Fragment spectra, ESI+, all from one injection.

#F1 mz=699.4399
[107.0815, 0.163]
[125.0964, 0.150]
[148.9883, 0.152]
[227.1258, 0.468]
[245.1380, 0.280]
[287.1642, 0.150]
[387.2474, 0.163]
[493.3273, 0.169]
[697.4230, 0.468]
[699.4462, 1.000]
By mass alone: 107.0815 C3H11N2O2+. It comes off at 5.9 min.

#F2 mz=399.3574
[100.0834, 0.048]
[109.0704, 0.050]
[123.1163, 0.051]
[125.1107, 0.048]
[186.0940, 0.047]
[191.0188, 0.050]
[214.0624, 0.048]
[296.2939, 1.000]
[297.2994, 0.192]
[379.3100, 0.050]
Likely pendecamaine, CCCCCCCCCCCCCCCC(=O)NCCC[N+](C)(C)CC(=O)[O-] or a close isomer (C23H46N2O3, [M+H]+). Class: Carboxylic acids and derivatives. This scan alone may not settle the call. It comes off at 6.2 min.
Ranked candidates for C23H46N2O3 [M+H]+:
  78% pendecamaine, CCCCCCCCCCCCCCCC(=O)NCCC[N+](C)(C)CC(=O)[O-]
  22% something else
Assigned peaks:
  123.1163 C9H15+
  296.2939 C19H38NO+

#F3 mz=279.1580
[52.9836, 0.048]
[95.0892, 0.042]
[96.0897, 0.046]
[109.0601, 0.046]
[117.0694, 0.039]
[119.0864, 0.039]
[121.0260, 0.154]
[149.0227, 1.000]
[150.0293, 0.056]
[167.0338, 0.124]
Likely formula C16H22O4 ([M+H]+, ion C16H23O4+). It comes off at 6.2 min.
Ranked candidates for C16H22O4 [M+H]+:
  13% Diisobutyl phthalate, CC(C)COC(=O)c1ccccc1C(=O)OCC(C)C
  7% Dibutyl phthalate, CCCCOC(=O)c1ccccc1C(=O)OCCCC
  5% 2-(6-methylheptan-3-yloxycarbonyl)benzoic acid, CCC(CCC(C)C)OC(=O)c1ccccc1C(=O)O
  5% Butyl isobutyl phthalate, CCCCOC(=O)c1ccccc1C(=O)OCC(C)C
  70% something else
Assigned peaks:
  149.0227 C8H5O3+
  167.0338 C8H7O4+

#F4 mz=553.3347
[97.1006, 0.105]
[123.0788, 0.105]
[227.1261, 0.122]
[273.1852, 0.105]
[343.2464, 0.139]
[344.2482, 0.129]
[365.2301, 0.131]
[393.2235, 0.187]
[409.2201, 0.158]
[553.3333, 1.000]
Best ion formula, uncertain: C28H50NaO9+. It comes off at 6.3 min.
Assigned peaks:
  97.1006 C7H13+
  123.0788 C6H12NaO+
  227.1261 C10H20NaO4+
  273.1852 C18H25O2+
  393.2235 C20H34NaO6+
  409.2201 C20H34NaO7+
  553.3333 C28H50NaO9+ precursor

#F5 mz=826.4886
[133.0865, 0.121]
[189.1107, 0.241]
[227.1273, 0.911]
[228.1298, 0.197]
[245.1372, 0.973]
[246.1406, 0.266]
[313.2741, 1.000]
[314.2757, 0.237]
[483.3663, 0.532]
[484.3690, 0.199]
Unassigned. It comes off at 6.3 min.

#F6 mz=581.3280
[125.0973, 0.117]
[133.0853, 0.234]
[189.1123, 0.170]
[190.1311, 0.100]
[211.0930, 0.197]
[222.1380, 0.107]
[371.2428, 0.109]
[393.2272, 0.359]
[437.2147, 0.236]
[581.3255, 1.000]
Best ion formula, uncertain: C29H50NaO10+. This scan alone may not settle the call. It comes off at 6.3 min.

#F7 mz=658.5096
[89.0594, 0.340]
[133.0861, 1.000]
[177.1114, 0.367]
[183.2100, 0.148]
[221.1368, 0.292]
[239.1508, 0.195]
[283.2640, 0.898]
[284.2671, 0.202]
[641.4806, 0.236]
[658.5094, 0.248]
[M+NH4]+ of C33H68O11; a weak lead is C13-Alcohol-10-ethoxylate, CCCCCCCCCCCCCOCCOCCOCCOCCOCCOCCOCCOCCOCCOCCO or something close to it. It comes off at 6.5 min.
Ranked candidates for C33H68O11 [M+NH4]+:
  36% C13-Alcohol-10-ethoxylate, CCCCCCCCCCCCCOCCOCCOCCOCCOCCOCCOCCOCCOCCOCCO
  5% CC(C)CCCCCCCCCCOCCOCCOCCOCCOCCOCCOCCOCCOCCOCCO
  4% CCCCCCCCCCCC(C)OCCOCCOCCOCCOCCOCCOCCOCCOCCOCCO
  55% something else
Assigned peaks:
  89.0594 C4H9O2+
  183.2100 C13H27+
  239.1508 C13H21NO3+•
  283.2640 C18H35O2+
  641.4806 C33H69O11+ loss of NH3
  658.5094 C33H72NO11+ precursor

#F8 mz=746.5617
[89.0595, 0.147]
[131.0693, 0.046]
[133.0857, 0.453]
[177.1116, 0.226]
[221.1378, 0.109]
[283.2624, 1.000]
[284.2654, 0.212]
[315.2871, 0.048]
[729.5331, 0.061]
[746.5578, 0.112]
[M+NH4]+ of C37H76O13; a weak lead is CCCCCCCCCCCCCOCCOCCOCCOCCOCCOCCOCCOCCOCCOCCOCCOCCO or something close to it. It comes off at 6.6 min.
Ranked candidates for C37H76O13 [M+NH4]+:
  36% CCCCCCCCCCCCCOCCOCCOCCOCCOCCOCCOCCOCCOCCOCCOCCOCCO
  7% CC(C)CCCCCCCCCCOCCOCCOCCOCCOCCOCCOCCOCCOCCOCCOCCOCCO
  4% CCCCCCC(CCCCC)COCCOCCOCCOCCOCCOCCOCCOCCOCCOCCOCCOCCO
  53% something else
Assigned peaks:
  89.0595 C4H9O2+
  131.0693 C6H11O3+
  283.2624 C18H35O2+
  729.5331 C37H77O13+ loss of NH3
  746.5578 C37H80NO13+ precursor

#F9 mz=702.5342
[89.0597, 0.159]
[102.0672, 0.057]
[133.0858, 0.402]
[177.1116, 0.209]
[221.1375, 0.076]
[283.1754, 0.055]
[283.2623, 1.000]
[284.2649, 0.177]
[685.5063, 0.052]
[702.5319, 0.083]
[M+NH4]+ of C35H72O12; a weak lead is CCCCCCCCCCCCCOCCOCCOCCOCCOCCOCCOCCOCCOCCOCCOCCO or something close to it. Class: Organooxygen compounds. It comes off at 6.6 min.
Ranked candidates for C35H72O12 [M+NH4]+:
  39% CCCCCCCCCCCCCOCCOCCOCCOCCOCCOCCOCCOCCOCCOCCOCCO
  7% CC(C)CCCCCCCCCCOCCOCCOCCOCCOCCOCCOCCOCCOCCOCCOCCO
  54% something else
Assigned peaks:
  89.0597 C4H9O2+
  283.1754 C12H27O7+
  283.2623 C18H35O2+
  685.5063 C35H73O12+ loss of NH3
  702.5319 C35H76NO12+ precursor

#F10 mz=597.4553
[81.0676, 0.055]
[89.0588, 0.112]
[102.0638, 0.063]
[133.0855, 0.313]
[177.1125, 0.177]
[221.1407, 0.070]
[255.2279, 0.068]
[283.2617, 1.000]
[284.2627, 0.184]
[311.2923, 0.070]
Best ion formula, uncertain: C31H65O10+. Another ion of the same compound would help confirm this. It comes off at 6.7 min.
Assigned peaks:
  89.0588 C4H9O2+
  283.2617 C18H35O2+

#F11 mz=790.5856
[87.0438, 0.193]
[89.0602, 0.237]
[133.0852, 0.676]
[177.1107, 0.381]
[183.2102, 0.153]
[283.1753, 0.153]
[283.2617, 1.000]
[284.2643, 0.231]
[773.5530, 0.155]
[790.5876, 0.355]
[M+NH4]+ of C39H80O14; a weak lead is CCCCCCCCCCCCCOCCOCCOCCOCCOCCOCCOCCOCCOCCOCCOCCOCCOCCO or something close to it. It comes off at 6.7 min.
Ranked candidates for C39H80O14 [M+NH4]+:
  41% CCCCCCCCCCCCCOCCOCCOCCOCCOCCOCCOCCOCCOCCOCCOCCOCCOCCO
  5% CC(C)CCCCCCCCCCOCCOCCOCCOCCOCCOCCOCCOCCOCCOCCOCCOCCOCCO
  54% something else
Assigned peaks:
  87.0438 C4H7O2+
  89.0602 C4H9O2+
  183.2102 C13H27+
  283.1753 C12H27O7+
  283.2617 C18H35O2+
  790.5876 C39H84NO14+ precursor

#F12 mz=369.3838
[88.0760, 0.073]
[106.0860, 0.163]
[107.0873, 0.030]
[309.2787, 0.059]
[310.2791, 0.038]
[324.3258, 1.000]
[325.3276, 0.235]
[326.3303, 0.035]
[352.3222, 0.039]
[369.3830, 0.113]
[M+H]+ of C23H48N2O; a weak lead is Stearamidopropyl dimethylamine, CCCCCCCCCCCCCCCCCC(=O)NCCCN(C)C or something close to it. This scan alone may not settle the call. It comes off at 6.7 min.
Ranked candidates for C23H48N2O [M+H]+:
  63% Stearamidopropyl dimethylamine, CCCCCCCCCCCCCCCCCC(=O)NCCCN(C)C
  5% N-[3-(dimethylamino)propyl]-16-methylheptadecanamide, CC(C)CCCCCCCCCCCCCCC(=O)NCCCN(C)C
  32% something else
Assigned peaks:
  88.0760 C4H10NO+
  324.3258 C21H42NO+ loss of C2H7N
  369.3830 C23H49N2O+ precursor

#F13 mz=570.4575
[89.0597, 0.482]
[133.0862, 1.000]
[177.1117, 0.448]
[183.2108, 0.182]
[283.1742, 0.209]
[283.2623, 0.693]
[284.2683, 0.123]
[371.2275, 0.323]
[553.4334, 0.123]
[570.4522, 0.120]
Likely formula C29H60O9 ([M+NH4]+, ion C29H64NO9+). It comes off at 6.8 min.
Ranked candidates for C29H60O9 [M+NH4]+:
  11% CCCCCCCCCCCCCOCCOCCOCCOCCOCCOCCOCCOCCO
  5% CC(C)CCCCCCCCCCOCCOCCOCCOCCOCCOCCOCCOCCO
  84% something else
Assigned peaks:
  89.0597 C4H9O2+
  183.2108 C13H27+
  283.1742 C12H27O7+
  283.2623 C18H35O2+
  371.2275 C16H35O9+
  553.4334 C29H61O9+ loss of NH3
  570.4522 C29H64NO9+ precursor

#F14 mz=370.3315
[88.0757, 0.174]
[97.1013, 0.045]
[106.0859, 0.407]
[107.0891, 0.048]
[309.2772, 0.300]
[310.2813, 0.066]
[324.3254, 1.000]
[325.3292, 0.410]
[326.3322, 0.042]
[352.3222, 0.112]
Tentatively the lipid FA 18:1 amide of diethanolamine (C22H43NO3, [M+H]+). It comes off at 6.8 min.
Assigned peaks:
  88.0757 C4H10NO+
  97.1013 C7H13+
  106.0859 C4H12NO2+
  309.2772 C20H37O2+ loss of C2H7NO
  324.3254 C21H42NO+ loss of CH2O2
  352.3222 C22H42NO2+ loss of H2O

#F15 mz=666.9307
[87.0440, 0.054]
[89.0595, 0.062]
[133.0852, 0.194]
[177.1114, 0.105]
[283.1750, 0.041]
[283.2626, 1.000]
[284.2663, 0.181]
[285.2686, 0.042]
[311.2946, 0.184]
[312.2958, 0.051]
By mass alone: 89.0595 C4H9O2+, 87.0440 C4H7O2+. It comes off at 6.9 min.

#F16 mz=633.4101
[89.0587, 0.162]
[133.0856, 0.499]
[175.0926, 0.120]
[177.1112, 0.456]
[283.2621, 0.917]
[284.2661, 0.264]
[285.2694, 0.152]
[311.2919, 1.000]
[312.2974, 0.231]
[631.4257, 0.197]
By mass alone: 89.0587 C4H9O2+. Possible markers: 89.0587 (polyethylene glycol unit). It comes off at 7.1 min.

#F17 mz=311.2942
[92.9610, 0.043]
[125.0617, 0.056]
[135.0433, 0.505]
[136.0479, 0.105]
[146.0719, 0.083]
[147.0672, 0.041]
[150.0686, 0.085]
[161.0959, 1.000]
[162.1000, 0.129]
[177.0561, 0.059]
Best ion formula, uncertain: C20H39O2+. This scan alone may not settle the call. It comes off at 7.1 min.

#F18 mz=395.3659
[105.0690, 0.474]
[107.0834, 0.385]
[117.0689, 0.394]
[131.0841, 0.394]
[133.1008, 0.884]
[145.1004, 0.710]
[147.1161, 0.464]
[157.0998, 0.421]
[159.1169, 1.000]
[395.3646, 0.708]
Best ion formula, uncertain: C29H47+. It comes off at 7.1 min.
Ranked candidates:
  19% Ikshusterol, CCC(CCC(C)C1CCC2C3C(O)C=C4CC(O)CCC4(C)C3CCC12C)C(C)C as [M+H-2H2O]+
  4% Stigmast-4-ene-3,6-diol, CCC(CCC(C)C1CCC2C3CC(O)C4=CC(O)CCC4(C)C3CCC12C)C(C)C as [M+H-2H2O]+
  4% CCC(CCC(C)C1CCC2C3C=CC4=CC=CCC4(C)C3CCC12C)C(C)C as [M+H]+
  73% something else
Assigned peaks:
  105.0690 C8H9+
  117.0689 C9H9+
  145.1004 C11H13+
  147.1161 C11H15+
  159.1169 C12H15+
  395.3646 C29H47+ precursor

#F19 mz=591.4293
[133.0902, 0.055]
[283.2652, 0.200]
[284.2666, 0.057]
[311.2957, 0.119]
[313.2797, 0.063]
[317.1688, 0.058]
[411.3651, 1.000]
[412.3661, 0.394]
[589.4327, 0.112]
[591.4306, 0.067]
The ion is C35H59O7+. This scan alone may not settle the call. It comes off at 7.2 min.

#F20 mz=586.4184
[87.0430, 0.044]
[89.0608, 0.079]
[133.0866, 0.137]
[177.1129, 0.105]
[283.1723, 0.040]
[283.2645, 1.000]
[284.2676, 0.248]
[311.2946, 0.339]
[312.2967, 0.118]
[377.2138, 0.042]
By mass alone: 89.0608 C4H9O2+. It comes off at 7.3 min.

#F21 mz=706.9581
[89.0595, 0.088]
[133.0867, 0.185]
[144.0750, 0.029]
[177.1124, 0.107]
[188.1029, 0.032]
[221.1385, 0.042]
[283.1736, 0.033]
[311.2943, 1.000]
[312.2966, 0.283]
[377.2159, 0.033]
By mass alone: 89.0595 C4H9O2+. It comes off at 7.3 min.

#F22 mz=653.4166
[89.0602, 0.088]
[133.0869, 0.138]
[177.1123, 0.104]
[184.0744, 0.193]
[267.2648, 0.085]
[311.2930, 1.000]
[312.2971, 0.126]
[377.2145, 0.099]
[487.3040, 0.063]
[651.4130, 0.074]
By mass alone: 89.0602 C4H9O2+. It comes off at 7.4 min.

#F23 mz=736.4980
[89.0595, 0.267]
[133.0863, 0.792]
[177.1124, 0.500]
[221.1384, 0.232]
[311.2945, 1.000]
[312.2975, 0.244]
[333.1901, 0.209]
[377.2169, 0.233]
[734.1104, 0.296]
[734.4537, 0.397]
By mass alone: 89.0595 C4H9O2+. Possible markers: 89.0595 (polyethylene glycol unit). It comes off at 7.5 min.

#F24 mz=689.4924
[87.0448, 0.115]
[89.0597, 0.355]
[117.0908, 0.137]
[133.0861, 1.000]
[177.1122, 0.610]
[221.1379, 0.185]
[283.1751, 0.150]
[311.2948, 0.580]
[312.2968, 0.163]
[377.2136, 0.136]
By mass alone: 89.0597 C4H9O2+, 87.0448 C4H7O2+. Possible markers: 89.0597 (polyethylene glycol unit). It comes off at 7.5 min.

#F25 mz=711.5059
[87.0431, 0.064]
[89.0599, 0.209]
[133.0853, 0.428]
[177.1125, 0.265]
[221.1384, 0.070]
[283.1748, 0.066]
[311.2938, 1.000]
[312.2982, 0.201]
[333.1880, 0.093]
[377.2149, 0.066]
By mass alone: 89.0599 C4H9O2+, 87.0431 C4H7O2+. Possible markers: 89.0599 (polyethylene glycol unit). It comes off at 7.5 min.

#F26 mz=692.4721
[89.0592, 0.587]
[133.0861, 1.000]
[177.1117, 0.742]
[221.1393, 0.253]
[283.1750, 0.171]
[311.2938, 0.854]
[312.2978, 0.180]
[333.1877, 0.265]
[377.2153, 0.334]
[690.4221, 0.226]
By mass alone: 89.0592 C4H9O2+. Possible markers: 89.0592 (polyethylene glycol unit). It comes off at 7.5 min.

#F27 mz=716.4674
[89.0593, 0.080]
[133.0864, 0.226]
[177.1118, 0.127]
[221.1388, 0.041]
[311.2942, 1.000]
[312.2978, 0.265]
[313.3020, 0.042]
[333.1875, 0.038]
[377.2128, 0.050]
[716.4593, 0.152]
By mass alone: 89.0593 C4H9O2+. It comes off at 7.5 min.

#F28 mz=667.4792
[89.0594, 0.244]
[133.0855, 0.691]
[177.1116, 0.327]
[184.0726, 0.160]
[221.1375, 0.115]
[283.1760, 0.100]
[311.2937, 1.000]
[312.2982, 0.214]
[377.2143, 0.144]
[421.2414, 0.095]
By mass alone: 89.0594 C4H9O2+. Possible markers: 89.0594 (polyethylene glycol unit). It comes off at 7.5 min.

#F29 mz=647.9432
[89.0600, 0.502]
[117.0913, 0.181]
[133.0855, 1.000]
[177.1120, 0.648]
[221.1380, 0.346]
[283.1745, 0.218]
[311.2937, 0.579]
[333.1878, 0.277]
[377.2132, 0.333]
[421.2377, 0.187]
By mass alone: 89.0600 C4H9O2+. Possible markers: 89.0600 (polyethylene glycol unit). It comes off at 7.5 min.

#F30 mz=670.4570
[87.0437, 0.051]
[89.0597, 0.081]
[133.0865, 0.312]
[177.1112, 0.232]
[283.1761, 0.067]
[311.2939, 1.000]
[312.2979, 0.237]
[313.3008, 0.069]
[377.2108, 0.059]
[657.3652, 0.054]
By mass alone: 89.0597 C4H9O2+, 87.0437 C4H7O2+. It comes off at 7.5 min.

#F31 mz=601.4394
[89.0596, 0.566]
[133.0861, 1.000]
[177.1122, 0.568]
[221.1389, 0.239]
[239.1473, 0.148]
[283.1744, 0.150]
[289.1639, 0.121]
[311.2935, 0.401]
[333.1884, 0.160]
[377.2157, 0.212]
By mass alone: 89.0596 C4H9O2+. Possible markers: 89.0596 (polyethylene glycol unit). It comes off at 7.6 min.

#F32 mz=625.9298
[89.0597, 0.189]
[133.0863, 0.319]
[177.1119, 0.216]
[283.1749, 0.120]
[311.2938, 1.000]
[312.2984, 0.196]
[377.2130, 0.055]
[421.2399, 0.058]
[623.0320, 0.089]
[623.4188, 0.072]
By mass alone: 89.0597 C4H9O2+. Possible markers: 89.0597 (polyethylene glycol unit). It comes off at 7.6 min.

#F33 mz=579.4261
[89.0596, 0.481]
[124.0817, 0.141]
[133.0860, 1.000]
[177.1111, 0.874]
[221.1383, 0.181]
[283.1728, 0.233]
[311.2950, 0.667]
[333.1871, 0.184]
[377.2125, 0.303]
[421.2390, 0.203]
By mass alone: 89.0596 C4H9O2+. Possible markers: 89.0596 (polyethylene glycol unit). It comes off at 7.6 min.

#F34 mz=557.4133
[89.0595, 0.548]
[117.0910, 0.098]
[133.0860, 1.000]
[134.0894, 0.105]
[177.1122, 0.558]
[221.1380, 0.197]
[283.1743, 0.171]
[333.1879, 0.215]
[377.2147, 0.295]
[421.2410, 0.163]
By mass alone: 89.0595 C4H9O2+. Possible markers: 89.0595 (polyethylene glycol unit). It comes off at 7.6 min.

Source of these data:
Organism: Homo sapiens
Mass spectrometer: maXis
Preparation in this study: Skin sampled with 50% ethanol-soaked cotton swabs, extracted with 100% methanol, internal standards sulfamethizole and sulfachloropyridazine; reverse-phase C18 LC-MS, ESI positive, maXis Impact HD.
Method: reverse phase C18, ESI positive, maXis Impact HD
Clinical group: transplant recipients, chronic illness
Treatment: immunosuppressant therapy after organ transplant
Side: Right
Time: lab visit
Extract: methanol 100%
Material: face skin swab
Study: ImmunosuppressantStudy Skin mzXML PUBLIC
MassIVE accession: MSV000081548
